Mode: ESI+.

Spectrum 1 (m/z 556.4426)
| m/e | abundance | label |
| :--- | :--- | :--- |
| 89.0598 | 100 | C4H9O2+ |
| 128.9689 | 5 |  |
| 133.0861 | 100 | C6H13O3+ |
| 136.1052 | 6 |  |
| 177.1120 | 39 | C8H17O4+ |
| 321.6681 | 7 |  |
| 327.1019 | 7 |  |
| 327.2011 | 8 | C14H31O8+ |
| 355.2119 | 6 |  |
| 371.2292 | 69 |  |
| 441.7836 | 7 |  |
What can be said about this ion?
Likely Octaethylene glycol monododecyl ether, CCCCCCCCCCCCOCCOCCOCCOCCOCCOCCOCCOCCO or a close isomer (C28H58O9, [M+NH4]+).
Candidates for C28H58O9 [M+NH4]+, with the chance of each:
- 74% Octaethylene glycol monododecyl ether, CCCCCCCCCCCCOCCOCCOCCOCCOCCOCCOCCOCCO
- 26% other

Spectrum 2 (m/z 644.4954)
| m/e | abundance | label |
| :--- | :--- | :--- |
| 77.9027 | 7 |  |
| 89.0597 | 73 | C4H9O2+ |
| 103.0757 | 10 | C5H11O2+ |
| 107.0707 | 7 | C4H11O3+ |
| 133.0860 | 100 | C6H13O3+ |
| 177.1123 | 45 | C8H17O4+ |
| 295.0665 | 10 |  |
| 381.4488 | 10 |  |
| 459.2812 | 18 | C20H43O11+ |
Best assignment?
Likely formula C32H66O11 ([M+NH4]+, ion C32H70NO11+). Class: Organooxygen compounds.
Candidates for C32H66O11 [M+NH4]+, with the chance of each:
- 37% CCCCCCCCCCCCOCCOCCOCCOCCOCCOCCOCCOCCOCCOCCO
- 6% CC(C)CC(C)CC(CC(C)C)OCCOCCOCCOCCOCCOCCOCCOCCOCCOCCO
- 4% CCCCCCCCCCC(C)OCCOCCOCCOCCOCCOCCOCCOCCOCCOCCO (in silico)
- 53% other

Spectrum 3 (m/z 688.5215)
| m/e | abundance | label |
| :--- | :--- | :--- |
| 81.9025 | 7 |  |
| 89.0597 | 100 | C4H9O2+ |
| 133.0860 | 75 | C6H13O3+ |
| 177.1128 | 35 | C8H17O4+ |
| 244.8317 | 9 |  |
| 541.6805 | 12 |  |
What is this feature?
Tentatively CCCCCCCCCCCCOCCOCCOCCOCCOCCOCCOCCOCCOCCOCCOCCO or a related isomer (C34H70O12, [M+NH4]+). Class: Organooxygen compounds.
Candidates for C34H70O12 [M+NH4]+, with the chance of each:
- 68% CCCCCCCCCCCCOCCOCCOCCOCCOCCOCCOCCOCCOCCOCCOCCO
- 32% other

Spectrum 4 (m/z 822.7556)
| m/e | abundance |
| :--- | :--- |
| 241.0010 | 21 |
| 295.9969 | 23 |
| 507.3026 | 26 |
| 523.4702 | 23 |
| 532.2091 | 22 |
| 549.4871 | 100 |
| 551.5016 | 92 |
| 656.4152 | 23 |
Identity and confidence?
The ion is C51H100NO6+.

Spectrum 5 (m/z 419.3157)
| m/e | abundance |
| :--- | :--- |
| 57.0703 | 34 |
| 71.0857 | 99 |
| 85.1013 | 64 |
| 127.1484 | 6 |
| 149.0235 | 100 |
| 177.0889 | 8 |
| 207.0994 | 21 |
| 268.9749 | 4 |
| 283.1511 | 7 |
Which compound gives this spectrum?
Tentative formulas, best first: C26H43O4+ (75% of fragment height). If right, neutral C26H42O4, [M+H]+. Assuming C26H43O4+: peaks explained: 149.0235 C8H5O3+, 127.1484 C9H19+, 85.1013 C6H13+, 71.0857 C5H11+, 57.0703 C4H9+. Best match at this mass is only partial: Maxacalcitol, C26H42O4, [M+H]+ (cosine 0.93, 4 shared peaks).

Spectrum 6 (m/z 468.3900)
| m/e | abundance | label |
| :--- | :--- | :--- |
| 64.9014 | 5 |  |
| 71.0856 | 6 | C5H11+ |
| 89.0597 | 84 |  |
| 133.0859 | 93 |  |
| 177.1122 | 33 |  |
| 205.0475 | 5 |  |
| 268.3266 | 5 |  |
| 283.1749 | 100 | C12H27O7+ |
| 342.9865 | 5 |  |
| 353.8509 | 6 |  |
Identity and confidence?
Likely formula C24H50O7 ([M+NH4]+, ion C24H54NO7+). Class: Organooxygen compounds.
Candidates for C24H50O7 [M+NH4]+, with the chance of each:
- 15% Hexaethylene glycol monododecyl ether, CCCCCCCCCCCCOCCOCCOCCOCCOCCOCCO
- 5% CCCCCCCCCCC(C)OCCOCCOCCOCCOCCOCCO (in silico)
- 4% CCCCCCCC(CCCC)OCCOCCOCCOCCOCCOCCO
- 76% other

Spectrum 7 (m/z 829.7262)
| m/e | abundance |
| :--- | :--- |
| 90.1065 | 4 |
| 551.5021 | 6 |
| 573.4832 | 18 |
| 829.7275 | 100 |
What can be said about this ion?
The ion is C51H98NaO6+.

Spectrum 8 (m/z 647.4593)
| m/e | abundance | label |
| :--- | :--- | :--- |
| 77.0402 | 2 |  |
| 129.1639 | 2 | C9H21+ |
| 141.8868 | 2 |  |
| 441.2914 | 9 |  |
| 591.3956 | 3 | C38H56O3P+ |
| 647.4583 | 100 | C42H64O3P+ precursor |
Identity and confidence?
[M+H]+ of C42H63O3P; best candidate, uncertain: Irgafos 168, CC(C)(C)c1ccc(OP(Oc2ccc(C(C)(C)C)cc2C(C)(C)C)Oc2ccc(C(C)(C)C)cc2C(C)(C)C)c(C(C)(C)C)c1. Class: Benzene and substituted derivatives.
Candidates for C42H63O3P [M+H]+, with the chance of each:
- 67% Irgafos 168, CC(C)(C)c1ccc(OP(Oc2ccc(C(C)(C)C)cc2C(C)(C)C)Oc2ccc(C(C)(C)C)cc2C(C)(C)C)c(C(C)(C)C)c1
- 4% tris(2,5-dibutylphenyl) phosphite, CCCCc1ccc(CCCC)c(OP(Oc2cc(CCCC)ccc2CCCC)Oc2cc(CCCC)ccc2CCCC)c1
- 3% tris(2,6-ditert-butylphenyl) phosphite, CC(C)(C)c1cccc(C(C)(C)C)c1OP(Oc1c(C(C)(C)C)cccc1C(C)(C)C)Oc1c(C(C)(C)C)cccc1C(C)(C)C
- 26% other

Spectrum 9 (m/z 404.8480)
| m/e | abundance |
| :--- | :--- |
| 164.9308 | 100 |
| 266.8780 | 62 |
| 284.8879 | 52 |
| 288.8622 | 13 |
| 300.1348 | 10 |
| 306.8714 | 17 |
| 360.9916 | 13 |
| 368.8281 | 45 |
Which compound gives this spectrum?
Likely inorganic or metal-containing ion.

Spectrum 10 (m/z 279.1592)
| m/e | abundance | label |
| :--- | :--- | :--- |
| 57.0703 | 4 |  |
| 149.0235 | 100 | C8H5O3+ |
| 167.0341 | 2 |  |
| 180.9039 | 2 |  |
Annotation?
Likely formula C16H22O4 ([M+H]+, ion C16H23O4+). Class: Benzene and substituted derivatives.
Candidates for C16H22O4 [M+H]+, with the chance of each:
- 27% Diisobutyl phthalate, CC(C)COC(=O)c1ccccc1C(=O)OCC(C)C
- 9% Dibutyl phthalate, CCCCOC(=O)c1ccccc1C(=O)OCCCC
- 8% Octyl hydrogen phthalate, CCCCCCCCOC(=O)c1ccccc1C(=O)O
- 56% other

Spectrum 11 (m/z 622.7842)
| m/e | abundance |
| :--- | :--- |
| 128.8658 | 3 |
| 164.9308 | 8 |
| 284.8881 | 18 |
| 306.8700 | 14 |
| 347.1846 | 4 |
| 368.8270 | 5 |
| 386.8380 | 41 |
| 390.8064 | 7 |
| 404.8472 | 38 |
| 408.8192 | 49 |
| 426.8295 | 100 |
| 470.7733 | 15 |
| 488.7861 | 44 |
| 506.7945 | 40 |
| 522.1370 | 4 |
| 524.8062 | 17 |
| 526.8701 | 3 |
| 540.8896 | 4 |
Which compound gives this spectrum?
Likely inorganic or metal-containing ion.

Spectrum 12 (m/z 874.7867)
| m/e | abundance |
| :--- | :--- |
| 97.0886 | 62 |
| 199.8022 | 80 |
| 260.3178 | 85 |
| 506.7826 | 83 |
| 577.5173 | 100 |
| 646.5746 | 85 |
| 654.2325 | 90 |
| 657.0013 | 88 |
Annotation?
The ion is C55H104NO6+. Some main peaks are unassigned, so the spectrum may be mixed.

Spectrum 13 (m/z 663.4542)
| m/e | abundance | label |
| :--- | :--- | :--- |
| 352.0164 | 4 |  |
| 378.3819 | 4 |  |
| 439.2021 | 8 | C26H32O4P+ |
| 495.2652 | 100 | C30H40O4P+ |
| 526.9656 | 5 |  |
| 551.3286 | 93 | C34H48O4P+ |
| 607.3900 | 52 | C38H56O4P+ |
Best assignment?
Likely Tris(2,4-di-tert-butylphenyl)phosphate, CC(C)(C)c1ccc(OP(=O)(Oc2ccc(C(C)(C)C)cc2C(C)(C)C)Oc2ccc(C(C)(C)C)cc2C(C)(C)C)c(C(C)(C)C)c1 (C42H63O4P, [M+H]+). Class: Organic phosphoric acids and derivatives.
Candidates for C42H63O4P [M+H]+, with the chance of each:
- 80% Tris(2,4-di-tert-butylphenyl)phosphate, CC(C)(C)c1ccc(OP(=O)(Oc2ccc(C(C)(C)C)cc2C(C)(C)C)Oc2ccc(C(C)(C)C)cc2C(C)(C)C)c(C(C)(C)C)c1
- 4% tris(3,5-ditert-butylphenyl) phosphate, CC(C)(C)c1cc(OP(=O)(Oc2cc(C(C)(C)C)cc(C(C)(C)C)c2)Oc2cc(C(C)(C)C)cc(C(C)(C)C)c2)cc(C(C)(C)C)c1
- 16% other

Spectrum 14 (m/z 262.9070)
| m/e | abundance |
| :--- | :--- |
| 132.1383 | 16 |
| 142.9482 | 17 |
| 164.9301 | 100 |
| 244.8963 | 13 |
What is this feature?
Likely inorganic or metal-containing ion.

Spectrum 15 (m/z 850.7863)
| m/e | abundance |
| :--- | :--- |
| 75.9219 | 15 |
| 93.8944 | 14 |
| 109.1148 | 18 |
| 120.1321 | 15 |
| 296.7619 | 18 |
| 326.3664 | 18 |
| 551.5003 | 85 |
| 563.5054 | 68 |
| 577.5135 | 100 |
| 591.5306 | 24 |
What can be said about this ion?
The ion is C53H104NO6+.

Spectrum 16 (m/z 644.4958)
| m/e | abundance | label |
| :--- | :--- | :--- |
| 59.0493 | 7 | C3H7O+ |
| 73.9936 | 6 |  |
| 89.0597 | 100 | C4H9O2+ |
| 133.0861 | 91 | C6H13O3+ |
| 177.1128 | 28 | C8H17O4+ |
| 399.0658 | 7 |  |
| 413.0157 | 8 |  |
| 459.2781 | 16 |  |
| 541.9667 | 12 |  |
What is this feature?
Likely formula C32H66O11 ([M+NH4]+, ion C32H70NO11+). Class: Organooxygen compounds.
Candidates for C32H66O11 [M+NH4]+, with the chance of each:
- 37% CCCCCCCCCCCCOCCOCCOCCOCCOCCOCCOCCOCCOCCOCCO
- 6% CC(C)CC(C)CC(CC(C)C)OCCOCCOCCOCCOCCOCCOCCOCCOCCOCCO
- 4% CCCCCCCCCCC(C)OCCOCCOCCOCCOCCOCCOCCOCCOCCOCCO (in silico)
- 53% other

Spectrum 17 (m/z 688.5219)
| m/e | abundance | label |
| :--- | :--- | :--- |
| 59.0494 | 8 | C3H7O+ |
| 89.0597 | 100 | C4H9O2+ |
| 101.8895 | 8 |  |
| 124.9708 | 8 | CHO7+ |
| 133.0863 | 71 | C6H13O3+ |
| 176.0967 | 10 |  |
| 177.1124 | 41 | C8H17O4+ |
| 274.2774 | 10 |  |
| 503.3055 | 12 | C22H47O12+ |
Which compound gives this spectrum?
Likely formula C34H70O12 ([M+NH4]+, ion C34H74NO12+).
Candidates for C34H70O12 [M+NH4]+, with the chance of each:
- 36% CCCCCCCCCCCCOCCOCCOCCOCCOCCOCCOCCOCCOCCOCCOCCO
- 4% CCCCCCCCCCC(C)OCCOCCOCCOCCOCCOCCOCCOCCOCCOCCOCCO (in silico)
- 60% other

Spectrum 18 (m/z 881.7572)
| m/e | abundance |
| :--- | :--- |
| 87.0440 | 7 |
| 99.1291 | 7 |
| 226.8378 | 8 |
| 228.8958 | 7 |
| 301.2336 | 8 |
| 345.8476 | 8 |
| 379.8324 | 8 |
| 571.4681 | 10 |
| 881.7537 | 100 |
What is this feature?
The ion is C55H102NaO6+. This ion alone may not settle the call.

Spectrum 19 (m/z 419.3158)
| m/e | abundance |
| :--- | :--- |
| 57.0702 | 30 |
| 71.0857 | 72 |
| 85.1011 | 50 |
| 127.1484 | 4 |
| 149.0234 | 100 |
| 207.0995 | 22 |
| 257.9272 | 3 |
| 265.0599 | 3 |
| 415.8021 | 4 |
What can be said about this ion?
Tentative formulas, best first: C26H43O4+ (76% of fragment height). If right, neutral C26H42O4, [M+H]+. Assuming C26H43O4+: main product ions: 149.0234 C8H5O3+, 127.1484 C9H19+, 85.1011 C6H13+, 71.0857 C5H11+, 57.0702 C4H9+.

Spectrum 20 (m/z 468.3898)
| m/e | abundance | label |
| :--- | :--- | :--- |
| 89.0597 | 78 |  |
| 106.1016 | 5 |  |
| 133.0860 | 85 |  |
| 177.1123 | 25 |  |
| 283.1752 | 100 | C12H27O7+ |
| 344.2701 | 7 |  |
Identity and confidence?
Likely formula C24H50O7 ([M+NH4]+, ion C24H54NO7+). Class: Organooxygen compounds.
Candidates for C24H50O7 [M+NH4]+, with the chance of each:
- 15% Hexaethylene glycol monododecyl ether, CCCCCCCCCCCCOCCOCCOCCOCCOCCOCCO
- 5% CCCCCCCCCCC(C)OCCOCCOCCOCCOCCOCCO (in silico)
- 4% CCCCCCCC(CCCC)OCCOCCOCCOCCOCCOCCO
- 76% other

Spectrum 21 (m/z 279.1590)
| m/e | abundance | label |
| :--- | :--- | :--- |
| 57.0703 | 5 | C4H9+ |
| 149.0234 | 100 | C8H5O3+ |
| 180.9039 | 2 |  |
| 205.0854 | 3 |  |
Identity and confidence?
Tentatively Dibutyl phthalate, CCCCOC(=O)c1ccccc1C(=O)OCCCC or a related isomer (C16H22O4, [M+H]+). Class: Benzene and substituted derivatives.
Candidates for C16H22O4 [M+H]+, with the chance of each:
- 34% Dibutyl phthalate, CCCCOC(=O)c1ccccc1C(=O)OCCCC
- 11% Octyl hydrogen phthalate, CCCCCCCCOC(=O)c1ccccc1C(=O)O
- 7% Diisobutyl phthalate, CC(C)COC(=O)c1ccccc1C(=O)OCC(C)C
- 6% Butyl isobutyl phthalate, CCCCOC(=O)c1ccccc1C(=O)OCC(C)C
- 42% other

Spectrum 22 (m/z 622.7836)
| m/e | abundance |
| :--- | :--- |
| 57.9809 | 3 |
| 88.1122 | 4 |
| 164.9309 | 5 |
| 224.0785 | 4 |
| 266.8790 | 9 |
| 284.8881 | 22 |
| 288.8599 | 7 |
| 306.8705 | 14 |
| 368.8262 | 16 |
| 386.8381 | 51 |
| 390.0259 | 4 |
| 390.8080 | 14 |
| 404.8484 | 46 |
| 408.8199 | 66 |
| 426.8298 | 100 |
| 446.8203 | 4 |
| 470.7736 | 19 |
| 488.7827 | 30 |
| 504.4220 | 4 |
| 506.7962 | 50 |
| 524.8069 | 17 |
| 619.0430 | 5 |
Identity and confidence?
Likely inorganic or metal-containing ion.

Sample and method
Organism: Homo sapiens
Instrument: Thermo Q Exactive Orbitrap
Preparation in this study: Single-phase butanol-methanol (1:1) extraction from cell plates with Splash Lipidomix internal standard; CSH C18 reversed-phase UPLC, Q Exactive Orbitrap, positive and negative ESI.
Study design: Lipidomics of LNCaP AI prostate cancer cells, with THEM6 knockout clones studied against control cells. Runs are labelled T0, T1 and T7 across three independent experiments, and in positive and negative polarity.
This injection: extract: butanol-methanol (1:1); method: positive polarity, reversed-phase C18; material: LNCaP AI cells; chromatography: Reversed phase; Acquity CSH C18 (100 x 2.1mm, 1.7um)
Study: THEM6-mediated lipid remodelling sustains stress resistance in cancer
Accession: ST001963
